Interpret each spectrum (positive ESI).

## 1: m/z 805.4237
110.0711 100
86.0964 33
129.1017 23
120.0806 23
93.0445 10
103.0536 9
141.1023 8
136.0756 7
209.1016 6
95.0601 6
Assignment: Low-mass fragments fit 141.1023 C7H13N2O+, 136.0756 C8H10NO+, 129.1017 C6H13N2O+, 120.0806 C8H10N+, 110.0711 C5H8N3+, 95.0601 C5H7N2+, 93.0445 C5H5N2+, 86.0964 C5H12N+. Often a marker: 120.0806 (phenylalanine immonium), 110.0711 (histidine immonium), 86.0964 (leucine or isoleucine immonium); isomers are possible. The spectrum may be mixed. tR 945 s. Collision energy 50.

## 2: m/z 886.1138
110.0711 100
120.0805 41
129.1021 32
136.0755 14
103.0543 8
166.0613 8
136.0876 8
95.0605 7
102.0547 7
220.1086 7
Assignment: Low-mass fragments fit 136.0755 C8H10NO+, 129.1021 C6H13N2O+, 120.0805 C8H10N+, 110.0711 C5H8N3+, 103.0543 C8H7+, 102.0547 C4H8NO2+, 95.0605 C5H7N2+. Often a marker: 120.0805 (phenylalanine immonium), 110.0711 (histidine immonium); isomers are possible. tR 949 s. Collision energy 50.

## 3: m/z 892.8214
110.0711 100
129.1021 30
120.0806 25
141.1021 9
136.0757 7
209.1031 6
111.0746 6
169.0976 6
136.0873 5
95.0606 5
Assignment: Low-mass fragments fit 141.1021 C7H13N2O+, 136.0757 C8H10NO+, 129.1021 C6H13N2O+, 120.0806 C8H10N+, 110.0711 C5H8N3+. Often a marker: 120.0806 (phenylalanine immonium), 110.0711 (histidine immonium); isomers are possible. The spectrum may be mixed. tR 949 s. Collision energy 50.

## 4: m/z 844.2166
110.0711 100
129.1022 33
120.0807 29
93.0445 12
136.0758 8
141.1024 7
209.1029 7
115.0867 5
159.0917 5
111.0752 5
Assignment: Low-mass fragments fit 141.1024 C7H13N2O+, 136.0758 C8H10NO+, 129.1022 C6H13N2O+, 120.0807 C8H10N+, 115.0867 C5H11N2O+, 110.0711 C5H8N3+, 93.0445 C5H5N2+. Often a marker: 120.0807 (phenylalanine immonium), 110.0711 (histidine immonium); isomers are possible. The spectrum may be mixed. tR 950 s. Collision energy 50.

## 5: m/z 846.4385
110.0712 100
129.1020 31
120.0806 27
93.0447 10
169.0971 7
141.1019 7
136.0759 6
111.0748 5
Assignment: Low-mass fragments fit 169.0971 C8H13N2O2+, 141.1019 C7H13N2O+, 136.0759 C8H10NO+, 129.1020 C6H13N2O+, 120.0806 C8H10N+, 110.0712 C5H8N3+, 93.0447 C5H5N2+. Often a marker: 120.0806 (phenylalanine immonium), 110.0712 (histidine immonium); isomers are possible. tR 950 s. Collision energy 50.

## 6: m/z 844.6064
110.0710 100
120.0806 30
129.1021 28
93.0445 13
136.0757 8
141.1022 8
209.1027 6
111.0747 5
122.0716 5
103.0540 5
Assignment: Low-mass fragments fit 141.1022 C7H13N2O+, 136.0757 C8H10NO+, 129.1021 C6H13N2O+, 120.0806 C8H10N+, 110.0710 C5H8N3+, 93.0445 C5H5N2+. Often a marker: 120.0806 (phenylalanine immonium), 110.0710 (histidine immonium); isomers are possible. The spectrum may be mixed. tR 951 s. Collision energy 50.

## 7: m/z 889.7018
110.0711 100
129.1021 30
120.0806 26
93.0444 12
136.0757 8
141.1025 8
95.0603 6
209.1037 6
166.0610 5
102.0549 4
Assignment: Low-mass fragments fit 141.1025 C7H13N2O+, 136.0757 C8H10NO+, 129.1021 C6H13N2O+, 120.0806 C8H10N+, 110.0711 C5H8N3+, 95.0603 C5H7N2+, 93.0444 C5H5N2+. Often a marker: 120.0806 (phenylalanine immonium), 110.0711 (histidine immonium); isomers are possible. The spectrum may be mixed. tR 951 s. Collision energy 50.

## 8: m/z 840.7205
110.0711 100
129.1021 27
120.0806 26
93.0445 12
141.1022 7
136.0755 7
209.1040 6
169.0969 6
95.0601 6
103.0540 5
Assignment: Low-mass fragments fit 169.0969 C8H13N2O2+, 141.1022 C7H13N2O+, 136.0755 C8H10NO+, 129.1021 C6H13N2O+, 120.0806 C8H10N+, 110.0711 C5H8N3+, 95.0601 C5H7N2+, 93.0445 C5H5N2+. Often a marker: 120.0806 (phenylalanine immonium), 110.0711 (histidine immonium); isomers are possible. The spectrum may be mixed. tR 952 s. Collision energy 50.

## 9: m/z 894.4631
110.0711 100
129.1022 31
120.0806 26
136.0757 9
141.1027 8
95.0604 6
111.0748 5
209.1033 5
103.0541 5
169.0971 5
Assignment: Low-mass fragments fit 169.0971 C8H13N2O2+, 136.0757 C8H10NO+, 129.1022 C6H13N2O+, 120.0806 C8H10N+, 110.0711 C5H8N3+, 103.0541 C8H7+, 95.0604 C5H7N2+. Often a marker: 120.0806 (phenylalanine immonium), 110.0711 (histidine immonium); isomers are possible. The spectrum may be mixed. tR 952 s. Collision energy 50.

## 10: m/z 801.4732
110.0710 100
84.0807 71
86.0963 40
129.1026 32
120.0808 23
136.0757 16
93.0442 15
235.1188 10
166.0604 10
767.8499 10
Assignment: Low-mass fragments fit 166.0604 C7H8N3O2+, 136.0757 C8H10NO+, 129.1026 C6H13N2O+, 120.0808 C8H10N+, 110.0710 C5H8N3+, 93.0442 C5H5N2+, 86.0963 C5H12N+, 84.0807 C5H10N+. Often a marker: 136.0757 (tyrosine immonium), 120.0808 (phenylalanine immonium), 110.0710 (histidine immonium); isomers are possible. tR 953 s. Collision energy 50.

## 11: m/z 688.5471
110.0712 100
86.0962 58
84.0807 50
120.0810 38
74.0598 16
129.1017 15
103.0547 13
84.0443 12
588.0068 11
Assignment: Low-mass fragments fit 129.1017 C6H13N2O+, 120.0810 C8H10N+, 110.0712 C5H8N3+, 86.0962 C5H12N+, 84.0807 C5H10N+, 84.0443 C4H6NO+, 74.0598 C3H8NO+. Often a marker: 120.0810 (phenylalanine immonium), 110.0712 (histidine immonium), 86.0962 (leucine or isoleucine immonium); isomers are possible. The spectrum may be mixed. tR 953 s. Collision energy 50.

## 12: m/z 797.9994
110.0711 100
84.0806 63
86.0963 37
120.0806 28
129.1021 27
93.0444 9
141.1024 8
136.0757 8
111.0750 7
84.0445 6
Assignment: Low-mass fragments fit 141.1024 C7H13N2O+, 136.0757 C8H10NO+, 129.1021 C6H13N2O+, 120.0806 C8H10N+, 110.0711 C5H8N3+, 93.0444 C5H5N2+, 86.0963 C5H12N+, 84.0806 C5H10N+, 84.0445 C4H6NO+. Often a marker: 120.0806 (phenylalanine immonium), 110.0711 (histidine immonium), 86.0963 (leucine or isoleucine immonium); isomers are possible. The spectrum may be mixed. tR 953 s. Collision energy 50.

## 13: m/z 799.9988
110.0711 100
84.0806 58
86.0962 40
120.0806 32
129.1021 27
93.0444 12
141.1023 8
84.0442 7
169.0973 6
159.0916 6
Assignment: Low-mass fragments fit 169.0973 C8H13N2O2+, 159.0916 C10H11N2+, 141.1023 C7H13N2O+, 129.1021 C6H13N2O+, 120.0806 C8H10N+, 110.0711 C5H8N3+, 93.0444 C5H5N2+, 86.0962 C5H12N+, 84.0806 C5H10N+, 84.0442 C4H6NO+. Often a marker: 120.0806 (phenylalanine immonium), 110.0711 (histidine immonium), 86.0962 (leucine or isoleucine immonium); isomers are possible. The spectrum may be mixed. tR 955 s. Collision energy 50.

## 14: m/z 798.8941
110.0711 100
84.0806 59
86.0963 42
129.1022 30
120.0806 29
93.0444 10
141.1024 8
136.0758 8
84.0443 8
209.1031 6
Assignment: Low-mass fragments fit 141.1024 C7H13N2O+, 136.0758 C8H10NO+, 129.1022 C6H13N2O+, 120.0806 C8H10N+, 110.0711 C5H8N3+, 93.0444 C5H5N2+, 86.0963 C5H12N+, 84.0806 C5H10N+, 84.0443 C4H6NO+. Often a marker: 120.0806 (phenylalanine immonium), 110.0711 (histidine immonium), 86.0963 (leucine or isoleucine immonium); isomers are possible. tR 955 s. Collision energy 50.

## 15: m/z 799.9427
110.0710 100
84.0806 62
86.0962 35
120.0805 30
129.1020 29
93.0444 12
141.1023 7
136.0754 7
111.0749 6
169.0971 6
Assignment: Low-mass fragments fit 169.0971 C8H13N2O2+, 141.1023 C7H13N2O+, 136.0754 C8H10NO+, 129.1020 C6H13N2O+, 120.0805 C8H10N+, 110.0710 C5H8N3+, 93.0444 C5H5N2+, 86.0962 C5H12N+, 84.0806 C5H10N+. Often a marker: 120.0805 (phenylalanine immonium), 110.0710 (histidine immonium), 86.0962 (leucine or isoleucine immonium); isomers are possible. The spectrum may be mixed. tR 956 s. Collision energy 50.

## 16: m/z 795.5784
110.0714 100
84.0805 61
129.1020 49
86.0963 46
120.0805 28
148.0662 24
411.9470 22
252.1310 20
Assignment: Low-mass fragments fit 129.1020 C6H13N2O+, 120.0805 C8H10N+, 110.0714 C5H8N3+, 86.0963 C5H12N+, 84.0805 C5H10N+. Often a marker: 120.0805 (phenylalanine immonium), 110.0714 (histidine immonium), 86.0963 (leucine or isoleucine immonium); isomers are possible. The spectrum may be mixed. tR 956 s. Collision energy 50.

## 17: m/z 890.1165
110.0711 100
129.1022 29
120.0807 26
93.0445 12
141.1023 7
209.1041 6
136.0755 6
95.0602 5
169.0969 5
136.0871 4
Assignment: Low-mass fragments fit 141.1023 C7H13N2O+, 136.0755 C8H10NO+, 129.1022 C6H13N2O+, 120.0807 C8H10N+, 110.0711 C5H8N3+, 95.0602 C5H7N2+, 93.0445 C5H5N2+. Often a marker: 120.0807 (phenylalanine immonium), 110.0711 (histidine immonium); isomers are possible. The spectrum may be mixed. tR 957 s. Collision energy 50.

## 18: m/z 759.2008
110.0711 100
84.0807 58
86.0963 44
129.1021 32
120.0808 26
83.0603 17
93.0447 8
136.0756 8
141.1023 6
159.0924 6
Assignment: Low-mass fragments fit 141.1023 C7H13N2O+, 136.0756 C8H10NO+, 129.1021 C6H13N2O+, 120.0808 C8H10N+, 110.0711 C5H8N3+, 93.0447 C5H5N2+, 86.0963 C5H12N+, 84.0807 C5H10N+, 83.0603 C4H7N2+. Often a marker: 120.0808 (phenylalanine immonium), 110.0711 (histidine immonium), 86.0963 (leucine or isoleucine immonium); isomers are possible. The spectrum may be mixed. tR 957 s. Collision energy 50.

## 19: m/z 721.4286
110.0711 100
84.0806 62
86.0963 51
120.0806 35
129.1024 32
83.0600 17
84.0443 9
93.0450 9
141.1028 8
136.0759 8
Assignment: Low-mass fragments fit 136.0759 C8H10NO+, 129.1024 C6H13N2O+, 120.0806 C8H10N+, 110.0711 C5H8N3+, 93.0450 C5H5N2+, 86.0963 C5H12N+, 84.0806 C5H10N+, 84.0443 C4H6NO+, 83.0600 C4H7N2+. Often a marker: 120.0806 (phenylalanine immonium), 110.0711 (histidine immonium), 86.0963 (leucine or isoleucine immonium); isomers are possible. The spectrum may be mixed. tR 957 s. Collision energy 50.

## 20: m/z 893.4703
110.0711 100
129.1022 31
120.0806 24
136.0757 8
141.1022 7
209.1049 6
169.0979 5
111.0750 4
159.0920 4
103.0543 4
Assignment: Low-mass fragments fit 141.1022 C7H13N2O+, 136.0757 C8H10NO+, 129.1022 C6H13N2O+, 120.0806 C8H10N+, 110.0711 C5H8N3+. Often a marker: 120.0806 (phenylalanine immonium), 110.0711 (histidine immonium); isomers are possible. The spectrum may be mixed. tR 958 s. Collision energy 50.

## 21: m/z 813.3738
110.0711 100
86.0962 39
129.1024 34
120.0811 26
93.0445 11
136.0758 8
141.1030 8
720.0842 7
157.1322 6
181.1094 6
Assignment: Low-mass fragments fit 136.0758 C8H10NO+, 129.1024 C6H13N2O+, 120.0811 C8H10N+, 110.0711 C5H8N3+, 93.0445 C5H5N2+, 86.0962 C5H12N+. Often a marker: 120.0811 (phenylalanine immonium), 110.0711 (histidine immonium), 86.0962 (leucine or isoleucine immonium); isomers are possible. The spectrum may be mixed. tR 959 s. Collision energy 50.

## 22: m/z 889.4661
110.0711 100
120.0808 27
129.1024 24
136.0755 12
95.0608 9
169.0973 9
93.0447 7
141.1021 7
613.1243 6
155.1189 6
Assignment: Low-mass fragments fit 169.0973 C8H13N2O2+, 141.1021 C7H13N2O+, 136.0755 C8H10NO+, 129.1024 C6H13N2O+, 120.0808 C8H10N+, 110.0711 C5H8N3+, 93.0447 C5H5N2+. Often a marker: 120.0808 (phenylalanine immonium), 110.0711 (histidine immonium); isomers are possible. The spectrum may be mixed. tR 960 s. Collision energy 50.

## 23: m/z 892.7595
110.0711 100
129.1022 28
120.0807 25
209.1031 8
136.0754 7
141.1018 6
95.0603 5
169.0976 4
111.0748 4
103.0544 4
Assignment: Low-mass fragments fit 141.1018 C7H13N2O+, 136.0754 C8H10NO+, 129.1022 C6H13N2O+, 120.0807 C8H10N+, 110.0711 C5H8N3+, 95.0603 C5H7N2+. Often a marker: 120.0807 (phenylalanine immonium), 110.0711 (histidine immonium); isomers are possible. The spectrum may be mixed. tR 962 s. Collision energy 50.

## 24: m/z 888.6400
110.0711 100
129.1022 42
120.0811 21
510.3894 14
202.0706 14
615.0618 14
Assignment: Low-mass fragments fit 129.1022 C6H13N2O+, 120.0811 C8H10N+, 110.0711 C5H8N3+. Often a marker: 120.0811 (phenylalanine immonium), 110.0711 (histidine immonium); isomers are possible. The spectrum may be mixed. tR 964 s. Collision energy 50.

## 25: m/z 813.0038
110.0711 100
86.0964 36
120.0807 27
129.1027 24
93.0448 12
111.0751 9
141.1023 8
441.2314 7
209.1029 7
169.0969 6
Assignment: Low-mass fragments fit 169.0969 C8H13N2O2+, 141.1023 C7H13N2O+, 120.0807 C8H10N+, 110.0711 C5H8N3+, 93.0448 C5H5N2+, 86.0964 C5H12N+. Often a marker: 120.0807 (phenylalanine immonium), 110.0711 (histidine immonium), 86.0964 (leucine or isoleucine immonium); isomers are possible. The spectrum may be mixed. tR 965 s. Collision energy 50.

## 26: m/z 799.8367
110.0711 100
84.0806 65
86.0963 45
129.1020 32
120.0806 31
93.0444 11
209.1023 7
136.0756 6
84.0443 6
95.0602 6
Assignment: Low-mass fragments fit 136.0756 C8H10NO+, 129.1020 C6H13N2O+, 120.0806 C8H10N+, 110.0711 C5H8N3+, 95.0602 C5H7N2+, 93.0444 C5H5N2+, 86.0963 C5H12N+, 84.0806 C5H10N+, 84.0443 C4H6NO+. Often a marker: 120.0806 (phenylalanine immonium), 110.0711 (histidine immonium), 86.0963 (leucine or isoleucine immonium); isomers are possible. The spectrum may be mixed. tR 966 s. Collision energy 50.

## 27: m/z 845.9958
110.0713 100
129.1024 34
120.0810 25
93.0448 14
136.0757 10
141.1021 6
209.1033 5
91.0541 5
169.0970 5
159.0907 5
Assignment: Low-mass fragments fit 141.1021 C7H13N2O+, 136.0757 C8H10NO+, 129.1024 C6H13N2O+, 120.0810 C8H10N+, 110.0713 C5H8N3+, 93.0448 C5H5N2+. Often a marker: 120.0810 (phenylalanine immonium), 110.0713 (histidine immonium); isomers are possible. tR 970 s. Collision energy 50.

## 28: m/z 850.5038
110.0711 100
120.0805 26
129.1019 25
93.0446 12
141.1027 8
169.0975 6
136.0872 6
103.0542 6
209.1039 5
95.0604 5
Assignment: Low-mass fragments fit 136.0872 C7H10N3+, 129.1019 C6H13N2O+, 120.0805 C8H10N+, 110.0711 C5H8N3+, 103.0542 C8H7+, 93.0446 C5H5N2+. Often a marker: 120.0805 (phenylalanine immonium), 110.0711 (histidine immonium); isomers are possible. tR 974 s. Collision energy 50.

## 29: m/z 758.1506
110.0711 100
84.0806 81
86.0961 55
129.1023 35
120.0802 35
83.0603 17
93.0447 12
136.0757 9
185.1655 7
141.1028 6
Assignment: Low-mass fragments fit 136.0757 C8H10NO+, 129.1023 C6H13N2O+, 120.0802 C8H10N+, 110.0711 C5H8N3+, 93.0447 C5H5N2+, 86.0961 C5H12N+, 84.0806 C5H10N+, 83.0603 C4H7N2+. Often a marker: 120.0802 (phenylalanine immonium), 110.0711 (histidine immonium), 86.0961 (leucine or isoleucine immonium); isomers are possible. The spectrum may be mixed. tR 975 s. Collision energy 50.

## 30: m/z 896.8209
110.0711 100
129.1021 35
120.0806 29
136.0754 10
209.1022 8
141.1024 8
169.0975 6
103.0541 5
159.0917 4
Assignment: Low-mass fragments fit 141.1024 C7H13N2O+, 136.0754 C8H10NO+, 129.1021 C6H13N2O+, 120.0806 C8H10N+, 110.0711 C5H8N3+, 103.0541 C8H7+. Often a marker: 120.0806 (phenylalanine immonium), 110.0711 (histidine immonium); isomers are possible. The spectrum may be mixed. tR 975 s. Collision energy 50.

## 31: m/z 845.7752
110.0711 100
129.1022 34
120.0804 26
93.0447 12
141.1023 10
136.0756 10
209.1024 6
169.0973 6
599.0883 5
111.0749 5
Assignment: Low-mass fragments fit 169.0973 C8H13N2O2+, 141.1023 C7H13N2O+, 136.0756 C8H10NO+, 129.1022 C6H13N2O+, 120.0804 C8H10N+, 110.0711 C5H8N3+, 93.0447 C5H5N2+. Often a marker: 120.0804 (phenylalanine immonium), 110.0711 (histidine immonium); isomers are possible. tR 976 s. Collision energy 50.

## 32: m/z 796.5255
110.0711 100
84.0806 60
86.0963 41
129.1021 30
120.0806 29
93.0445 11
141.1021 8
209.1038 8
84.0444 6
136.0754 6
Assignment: Low-mass fragments fit 141.1021 C7H13N2O+, 136.0754 C8H10NO+, 129.1021 C6H13N2O+, 120.0806 C8H10N+, 110.0711 C5H8N3+, 93.0445 C5H5N2+, 86.0963 C5H12N+, 84.0806 C5H10N+, 84.0444 C4H6NO+. Often a marker: 120.0806 (phenylalanine immonium), 110.0711 (histidine immonium), 86.0963 (leucine or isoleucine immonium); isomers are possible. The spectrum may be mixed. tR 977 s. Collision energy 50.

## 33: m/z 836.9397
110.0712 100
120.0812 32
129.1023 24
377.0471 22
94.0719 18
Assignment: Low-mass fragments fit 129.1023 C6H13N2O+, 110.0712 C5H8N3+. Often a marker: 110.0712 (histidine immonium); isomers are possible. The spectrum may be mixed. tR 980 s. Collision energy 50.

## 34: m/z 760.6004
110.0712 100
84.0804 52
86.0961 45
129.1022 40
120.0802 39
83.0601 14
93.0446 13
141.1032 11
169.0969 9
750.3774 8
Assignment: Low-mass fragments fit 169.0969 C8H13N2O2+, 129.1022 C6H13N2O+, 120.0802 C8H10N+, 110.0712 C5H8N3+, 93.0446 C5H5N2+, 86.0961 C5H12N+, 84.0804 C5H10N+, 83.0601 C4H7N2+. Often a marker: 120.0802 (phenylalanine immonium), 110.0712 (histidine immonium), 86.0961 (leucine or isoleucine immonium); isomers are possible. tR 981 s. Collision energy 50.

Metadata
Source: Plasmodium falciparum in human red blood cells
MS platform: Thermo Orbitrap Exploris 240
Time: 8 h
Strain: PfD7-GFP
Dose: 41 µM
Material: red blood cells
Health: infected
Sample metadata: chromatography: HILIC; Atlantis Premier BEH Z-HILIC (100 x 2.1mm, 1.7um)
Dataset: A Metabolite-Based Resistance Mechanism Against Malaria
